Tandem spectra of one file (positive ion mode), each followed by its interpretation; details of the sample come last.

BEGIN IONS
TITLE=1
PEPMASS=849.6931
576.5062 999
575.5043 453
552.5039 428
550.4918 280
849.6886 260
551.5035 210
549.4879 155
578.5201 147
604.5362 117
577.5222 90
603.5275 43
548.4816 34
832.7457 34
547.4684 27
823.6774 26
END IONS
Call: Best ion formula, uncertain: C53H94NaO6+. RT 680 s.

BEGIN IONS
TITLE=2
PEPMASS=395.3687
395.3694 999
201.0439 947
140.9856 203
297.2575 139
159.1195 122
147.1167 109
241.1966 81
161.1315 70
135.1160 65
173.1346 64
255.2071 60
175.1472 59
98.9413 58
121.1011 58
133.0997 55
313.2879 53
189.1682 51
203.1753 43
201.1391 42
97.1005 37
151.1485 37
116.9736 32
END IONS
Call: Best ion formula, uncertain: C29H47+. This scan alone may not settle the call. RT 660 s.

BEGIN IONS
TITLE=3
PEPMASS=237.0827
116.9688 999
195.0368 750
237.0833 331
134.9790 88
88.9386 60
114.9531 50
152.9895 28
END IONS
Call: Reads as calcium adduct ion (CaC8H21O3S+). Confidence 0.93. RT 513 s.

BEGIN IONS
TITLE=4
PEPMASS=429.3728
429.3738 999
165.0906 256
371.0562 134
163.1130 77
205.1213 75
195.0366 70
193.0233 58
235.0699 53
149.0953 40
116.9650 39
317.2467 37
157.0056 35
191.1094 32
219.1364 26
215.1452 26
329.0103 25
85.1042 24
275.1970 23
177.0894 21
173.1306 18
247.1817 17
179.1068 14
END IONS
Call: Best ion formula, uncertain: C29H49O2+. This scan alone may not settle the call. RT 534 s.

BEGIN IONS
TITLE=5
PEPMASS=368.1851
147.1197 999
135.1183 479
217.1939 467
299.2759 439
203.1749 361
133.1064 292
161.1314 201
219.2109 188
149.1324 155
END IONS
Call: Best ion formula, uncertain: C22H26NO4+. This scan alone may not settle the call. Much of the strong signal is not assigned to this ion. RT 642 s.

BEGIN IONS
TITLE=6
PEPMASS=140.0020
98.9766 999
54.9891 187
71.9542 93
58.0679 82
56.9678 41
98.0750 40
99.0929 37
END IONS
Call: Likely inorganic or metal-containing ion. Confidence 0.80. RT 791 s.

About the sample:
Study organism: Homo sapiens/Rattus norvegicus
Study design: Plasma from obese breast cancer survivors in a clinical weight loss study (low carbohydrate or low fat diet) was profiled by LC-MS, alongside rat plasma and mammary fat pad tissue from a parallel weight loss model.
Method: QTOF positive mode
Project: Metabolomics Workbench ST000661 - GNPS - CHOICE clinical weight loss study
Keywords: Metabolomics Workbench, ST000661, MS analysis
